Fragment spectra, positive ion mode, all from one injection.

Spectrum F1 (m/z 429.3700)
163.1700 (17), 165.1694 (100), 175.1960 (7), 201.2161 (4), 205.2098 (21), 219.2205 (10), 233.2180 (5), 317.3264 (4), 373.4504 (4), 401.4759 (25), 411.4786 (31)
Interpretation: The ion is C29H49O2+. This scan alone may not settle the call. Much of the strong signal is not assigned to this ion. Observed at 2714 s.

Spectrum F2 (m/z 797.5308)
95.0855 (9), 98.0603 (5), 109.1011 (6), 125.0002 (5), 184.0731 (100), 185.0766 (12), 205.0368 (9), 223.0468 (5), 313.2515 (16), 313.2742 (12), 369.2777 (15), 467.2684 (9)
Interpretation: Low-mass fragments fit 109.1011 C8H13+, 95.0855 C7H11+. Observed at 2717 s.

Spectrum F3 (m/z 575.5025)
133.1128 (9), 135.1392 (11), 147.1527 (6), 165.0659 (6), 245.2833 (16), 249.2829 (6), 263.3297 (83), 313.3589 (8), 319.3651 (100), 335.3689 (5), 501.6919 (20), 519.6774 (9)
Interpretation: The ion is C37H67O4+. This scan alone may not settle the call. Observed at 2734 s.

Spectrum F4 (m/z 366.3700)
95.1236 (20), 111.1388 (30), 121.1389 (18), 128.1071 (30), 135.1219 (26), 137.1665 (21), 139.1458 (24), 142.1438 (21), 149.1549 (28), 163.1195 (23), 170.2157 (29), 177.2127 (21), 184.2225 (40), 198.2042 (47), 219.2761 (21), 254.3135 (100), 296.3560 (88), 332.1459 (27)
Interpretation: The ion is C24H48NO+. This scan alone may not settle the call. Much of the strong signal is not assigned to this ion. Observed at 2749 s.

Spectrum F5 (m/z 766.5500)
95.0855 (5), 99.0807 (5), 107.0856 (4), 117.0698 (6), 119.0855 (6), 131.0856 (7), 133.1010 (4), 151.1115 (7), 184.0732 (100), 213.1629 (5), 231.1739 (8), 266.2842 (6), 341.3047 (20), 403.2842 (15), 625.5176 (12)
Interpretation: Low-mass fragments fit 131.0856 C10H11+, 119.0855 C9H11+, 117.0698 C9H9+. Observed at 2752 s.

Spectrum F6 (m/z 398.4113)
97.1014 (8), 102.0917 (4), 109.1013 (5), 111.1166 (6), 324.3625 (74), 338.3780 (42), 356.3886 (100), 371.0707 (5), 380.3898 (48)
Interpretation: Low-mass fragments fit 111.1166 C8H15+, 97.1014 C7H13+. Observed at 2755 s.

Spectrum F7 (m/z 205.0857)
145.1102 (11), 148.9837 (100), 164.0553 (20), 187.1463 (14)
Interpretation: Ion formula probably C12H13O3+. This scan alone may not settle the call. Much of the strong signal is not assigned to this ion. Observed at 2757 s.

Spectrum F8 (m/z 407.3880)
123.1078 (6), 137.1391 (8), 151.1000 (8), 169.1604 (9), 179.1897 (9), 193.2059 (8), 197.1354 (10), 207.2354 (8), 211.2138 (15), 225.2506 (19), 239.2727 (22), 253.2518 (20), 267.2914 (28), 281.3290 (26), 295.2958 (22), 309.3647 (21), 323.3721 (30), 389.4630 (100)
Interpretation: The ion is C27H51O2+. This scan alone may not settle the call. Much of the strong signal is not assigned to this ion. Observed at 2758 s.

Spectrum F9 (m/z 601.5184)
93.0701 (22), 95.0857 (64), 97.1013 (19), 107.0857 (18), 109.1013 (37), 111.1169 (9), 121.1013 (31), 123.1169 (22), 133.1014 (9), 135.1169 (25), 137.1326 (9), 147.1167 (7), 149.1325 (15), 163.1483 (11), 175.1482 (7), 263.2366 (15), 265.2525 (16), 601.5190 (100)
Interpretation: Ion C39H69O4+, likely [M+H-H2O]+ of C39H70O5; structure open. Estimated probability 0.83. Observed at 2761 s.
Peaks:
m/z 93.0701 C7H9+
m/z 95.0857 C7H11+
m/z 97.1013 C7H13+
m/z 107.0857 C8H11+
m/z 109.1013 C8H13+
m/z 111.1169 C8H15+
m/z 121.1013 C9H13+
m/z 123.1169 C9H15+
m/z 133.1014 C10H13+
m/z 135.1169 C10H15+
m/z 137.1326 C10H17+
m/z 147.1167 C11H15+
m/z 149.1325 C11H17+
m/z 163.1483 C12H19+
m/z 175.1482 C13H19+
m/z 263.2366 C18H31O+
m/z 265.2525 C18H33O+
m/z 601.5190 C39H69O4+ (precursor)

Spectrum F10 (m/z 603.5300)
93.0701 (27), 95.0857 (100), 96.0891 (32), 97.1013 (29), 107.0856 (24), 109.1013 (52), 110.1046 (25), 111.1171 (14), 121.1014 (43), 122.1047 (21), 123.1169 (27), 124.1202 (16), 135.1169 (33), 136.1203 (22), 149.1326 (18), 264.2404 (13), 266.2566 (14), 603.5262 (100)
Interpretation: Ranked ion formulas (unconfirmed): C34H71N2O6+ (65% of fragment height). Low-mass fragments fit 149.1326 C11H17+, 135.1169 C10H15+, 123.1169 C9H15+, 121.1014 C9H13+, 111.1171 C8H15+, 109.1013 C8H13+, 107.0856 C8H11+, 97.1013 C7H13+, 95.0857 C7H11+, 93.0701 C7H9+. Observed at 2777 s.

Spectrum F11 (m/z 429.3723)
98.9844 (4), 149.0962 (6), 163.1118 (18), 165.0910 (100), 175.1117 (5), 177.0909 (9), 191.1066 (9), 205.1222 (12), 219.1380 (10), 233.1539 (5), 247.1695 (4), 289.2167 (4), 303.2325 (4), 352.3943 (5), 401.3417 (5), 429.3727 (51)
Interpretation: Ion formula probably C29H49O2+. Class: Prenol lipids. Estimated probability 0.61. Observed at 2777 s.
Candidates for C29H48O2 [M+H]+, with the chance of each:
Cc1c(C)c2c(c(C)c1O)C=CC(C)(CCCC(C)CCCC(C)CCCC(C)C)O2, p=0.30
Cc1c(C)c2c(c(C)c1O)CCC(C)(CCCC(C)CCCC(C)CCC1CC1C)O2, p=0.07
C=C(C)C(CCC(C)CCCC(C)C)CCC1(C)CCc2c(C)c(O)c(C)c(C)c2O1, p=0.06
not listed, p=0.57
Peaks:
m/z 149.0962 C10H13O+
m/z 163.1118 C11H15O+
m/z 165.0910 C10H13O2+
m/z 175.1117 C12H15O+
m/z 177.0909 C11H13O2+
m/z 191.1066 C12H15O2+
m/z 205.1222 C13H17O2+
m/z 219.1380 C14H19O2+
m/z 233.1539 C15H21O2+
m/z 247.1695 C16H23O2+
m/z 289.2167 C19H29O2+
m/z 303.2325 C20H31O2+
m/z 401.3417 C27H45O2+ (loss of C2H4)
m/z 429.3727 C29H49O2+ (precursor)

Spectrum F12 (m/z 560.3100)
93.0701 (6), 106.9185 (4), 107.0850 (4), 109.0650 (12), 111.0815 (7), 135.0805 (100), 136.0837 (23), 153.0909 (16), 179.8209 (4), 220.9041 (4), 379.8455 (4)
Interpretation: Low-mass fragments fit 111.0815 C7H11O+, 93.0701 C7H9+. Observed at 2786 s.

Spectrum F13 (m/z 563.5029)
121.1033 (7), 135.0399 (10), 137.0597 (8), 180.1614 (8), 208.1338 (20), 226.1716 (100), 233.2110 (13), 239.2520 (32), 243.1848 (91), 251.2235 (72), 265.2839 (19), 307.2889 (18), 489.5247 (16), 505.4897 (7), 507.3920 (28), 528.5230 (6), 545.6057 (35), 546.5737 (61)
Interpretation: The ion is C36H67O4+. This scan alone may not settle the call. Observed at 2792 s.

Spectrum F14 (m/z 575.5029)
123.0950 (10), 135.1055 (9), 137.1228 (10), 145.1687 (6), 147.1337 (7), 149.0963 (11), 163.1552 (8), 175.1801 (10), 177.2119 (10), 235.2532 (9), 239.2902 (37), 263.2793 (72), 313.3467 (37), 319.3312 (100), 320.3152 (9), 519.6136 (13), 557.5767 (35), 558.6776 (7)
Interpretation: The ion is C37H67O4+. This scan alone may not settle the call. Observed at 2795 s.

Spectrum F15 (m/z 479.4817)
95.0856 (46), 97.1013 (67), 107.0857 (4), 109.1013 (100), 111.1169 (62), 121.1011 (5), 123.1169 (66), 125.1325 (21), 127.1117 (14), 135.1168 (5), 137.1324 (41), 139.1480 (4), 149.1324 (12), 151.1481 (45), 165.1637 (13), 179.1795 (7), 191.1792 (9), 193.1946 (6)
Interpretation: Ranked ion formulas (unconfirmed): C32H63O2+ (100% of fragment height). Assuming C32H63O2+: main product ions: 193.1946 C14H25+, 191.1792 C14H23+, 179.1795 C13H23+, 165.1637 C12H21+, 151.1481 C11H19+, 149.1324 C11H17+, 139.1480 C10H19+, 137.1324 C10H17+, 135.1168 C10H15+, 127.1117 C8H15O+, 125.1325 C9H17+, 123.1169 C9H15+, 121.1011 C9H13+, 111.1169 C8H15+, 109.1013 C8H13+, 107.0857 C8H11+, 97.1013 C7H13+, 95.0856 C7H11+. Observed at 2801 s.

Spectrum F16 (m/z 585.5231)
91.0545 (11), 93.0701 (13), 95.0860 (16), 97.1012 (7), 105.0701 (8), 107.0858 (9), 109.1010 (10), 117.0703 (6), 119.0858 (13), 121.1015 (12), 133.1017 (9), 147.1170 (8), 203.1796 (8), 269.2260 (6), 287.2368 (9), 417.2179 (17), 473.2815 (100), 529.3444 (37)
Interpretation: Low-mass fragments fit 147.1170 C11H15+, 133.1017 C10H13+, 121.1015 C9H13+, 119.0858 C9H11+, 117.0703 C9H9+, 109.1010 C8H13+, 107.0858 C8H11+, 105.0701 C8H9+, 97.1012 C7H13+, 95.0860 C7H11+, 93.0701 C7H9+, 91.0545 C7H7+. Observed at 2810 s.

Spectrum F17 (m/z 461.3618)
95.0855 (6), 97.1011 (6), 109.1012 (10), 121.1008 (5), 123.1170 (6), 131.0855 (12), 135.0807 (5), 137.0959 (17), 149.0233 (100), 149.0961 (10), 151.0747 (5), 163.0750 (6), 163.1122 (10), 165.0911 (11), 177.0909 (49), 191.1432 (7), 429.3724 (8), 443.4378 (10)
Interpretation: Ion formula probably C29H49O4+. Estimated probability 0.55. Observed at 2812 s.
Peaks:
m/z 95.0855 C7H11+
m/z 97.1011 C7H13+
m/z 109.1012 C8H13+
m/z 121.1008 C9H13+
m/z 123.1170 C9H15+
m/z 131.0855 C10H11+
m/z 135.0807 C9H11O+
m/z 137.0959 C9H13O+
m/z 149.0233 C8H5O3+
m/z 149.0961 C10H13O+
m/z 151.0747 C9H11O2+
m/z 163.0750 C10H11O2+
m/z 163.1122 C11H15O+
m/z 165.0911 C10H13O2+
m/z 177.0909 C11H13O2+
m/z 191.1432 C13H19O+

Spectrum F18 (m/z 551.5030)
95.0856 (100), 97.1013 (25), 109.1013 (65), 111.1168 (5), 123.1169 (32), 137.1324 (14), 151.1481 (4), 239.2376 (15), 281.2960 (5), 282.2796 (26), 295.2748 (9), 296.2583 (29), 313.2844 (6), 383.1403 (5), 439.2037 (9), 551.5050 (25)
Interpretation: The ion is C35H67O4+. Class: Glycerolipids. Estimated probability 1.00. Observed at 2817 s.
Peaks:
m/z 95.0856 C7H11+
m/z 97.1013 C7H13+
m/z 109.1013 C8H13+
m/z 111.1168 C8H15+
m/z 123.1169 C9H15+
m/z 137.1324 C10H17+
m/z 151.1481 C11H19+
m/z 239.2376 C16H31O+
m/z 551.5050 C35H67O4+ (precursor)

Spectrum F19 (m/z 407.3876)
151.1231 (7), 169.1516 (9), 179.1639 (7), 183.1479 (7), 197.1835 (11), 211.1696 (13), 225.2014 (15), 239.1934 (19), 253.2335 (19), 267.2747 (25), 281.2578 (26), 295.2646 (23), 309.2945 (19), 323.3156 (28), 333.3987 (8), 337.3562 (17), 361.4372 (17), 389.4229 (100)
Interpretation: The ion is C27H51O2+. This scan alone may not settle the call. Much of the strong signal is not assigned to this ion. Observed at 2826 s.

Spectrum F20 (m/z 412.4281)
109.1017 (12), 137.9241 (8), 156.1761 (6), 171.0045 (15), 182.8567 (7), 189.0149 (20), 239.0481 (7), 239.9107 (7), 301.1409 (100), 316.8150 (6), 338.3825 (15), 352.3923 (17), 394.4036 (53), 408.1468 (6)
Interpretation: Low-mass fragments fit 156.1761 C10H22N+, 109.1017 C8H13+. Observed at 2833 s.

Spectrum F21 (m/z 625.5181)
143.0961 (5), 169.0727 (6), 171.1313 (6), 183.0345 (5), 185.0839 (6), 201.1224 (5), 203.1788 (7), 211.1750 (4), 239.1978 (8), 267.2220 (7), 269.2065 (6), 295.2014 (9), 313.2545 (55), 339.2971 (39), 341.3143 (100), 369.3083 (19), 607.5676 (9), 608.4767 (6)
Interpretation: The ion is C41H69O4+. This scan alone may not settle the call. Much of the strong signal is not assigned to this ion. Observed at 2842 s.

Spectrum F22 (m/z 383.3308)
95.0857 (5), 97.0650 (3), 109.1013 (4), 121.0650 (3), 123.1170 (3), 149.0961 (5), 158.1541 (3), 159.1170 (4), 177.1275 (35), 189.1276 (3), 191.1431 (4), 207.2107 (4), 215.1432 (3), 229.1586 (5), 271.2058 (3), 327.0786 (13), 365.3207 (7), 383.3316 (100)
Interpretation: [M+H]+ of C27H42O; best candidate, uncertain: CC(C)CCCC(C)C1CCC2C3=CC=C4CC(=O)CCC4(C)C3CCC21C. Class: Steroids and steroid derivatives. Estimated probability 0.68. Observed at 2872 s.
Candidates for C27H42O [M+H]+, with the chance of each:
CC(C)CCCC(C)C1CCC2C3=CC=C4CC(=O)CCC4(C)C3CCC21C, p=0.68
not listed, p=0.32
Peaks:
m/z 95.0857 C7H11+
m/z 97.0650 C6H9O+
m/z 109.1013 C8H13+
m/z 121.0650 C8H9O+
m/z 123.1170 C9H15+
m/z 149.0961 C10H13O+
m/z 159.1170 C12H15+
m/z 177.1275 C12H17O+
m/z 189.1276 C13H17O+
m/z 191.1431 C13H19O+
m/z 207.2107 C15H27+
m/z 215.1432 C15H19O+
m/z 229.1586 C16H21O+
m/z 271.2058 C19H27O+
m/z 365.3207 C27H41+ (loss of H2O)
m/z 383.3316 C27H43O+ (precursor)

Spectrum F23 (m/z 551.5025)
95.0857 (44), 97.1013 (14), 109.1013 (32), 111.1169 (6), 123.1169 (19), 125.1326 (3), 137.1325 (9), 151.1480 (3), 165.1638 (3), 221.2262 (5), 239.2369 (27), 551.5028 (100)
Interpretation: The ion is C35H67O4+. Class: Glycerolipids. Estimated probability 1.00. Observed at 2877 s.
Peaks:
m/z 95.0857 C7H11+
m/z 97.1013 C7H13+
m/z 109.1013 C8H13+
m/z 111.1169 C8H15+
m/z 123.1169 C9H15+
m/z 125.1326 C9H17+
m/z 137.1325 C10H17+
m/z 151.1480 C11H19+
m/z 165.1638 C12H21+
m/z 221.2262 C16H29+
m/z 239.2369 C16H31O+
m/z 551.5028 C35H67O4+ (precursor)

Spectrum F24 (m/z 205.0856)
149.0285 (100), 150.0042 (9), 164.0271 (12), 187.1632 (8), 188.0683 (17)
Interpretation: Ion formula probably C12H13O3+. Much of the strong signal is not assigned to this ion. Observed at 2881 s.

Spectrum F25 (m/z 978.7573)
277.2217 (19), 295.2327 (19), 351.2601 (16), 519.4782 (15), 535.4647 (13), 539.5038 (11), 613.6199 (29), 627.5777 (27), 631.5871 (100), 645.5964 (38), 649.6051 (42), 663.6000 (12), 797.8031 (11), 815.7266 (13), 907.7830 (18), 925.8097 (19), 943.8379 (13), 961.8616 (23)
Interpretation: Ion formula probably C57H104NO11+. Class: Glycerolipids. This scan alone may not settle the call. Estimated probability 0.75. Observed at 2888 s.
Peaks:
m/z 519.4782 C34H63O3+
m/z 539.5038 C34H67O4+
m/z 631.5871 C38H79O6+
m/z 815.7266 C56H95O3+

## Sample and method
Source: Mus musculus; MERS coronavirus
Acquired on: LTQ Orbitrap Velos
Study design: Lipidomics of lungs from hDPP4 transgenic mice infected with mouse-adapted icMERS-CoV at two doses, compared with mock-infected controls, sampled on days 2, 4 and 7. The study is part of a multi-omics compendium of host responses to viral infection.
Time: day 2
Method: lipidomics LC-MS/MS positive mode, LTQ Orbitrap Velos, HSS T3
Material: lung
Dose: 5x10^4 pfu
Treatment: icMERS-CoV MA1 infection, 5x10^4 pfu
Strain: C57BL/6J-hDPP4
Project: Mouse lung lipidome response to an icMERS coronavirus MM001
Keywords: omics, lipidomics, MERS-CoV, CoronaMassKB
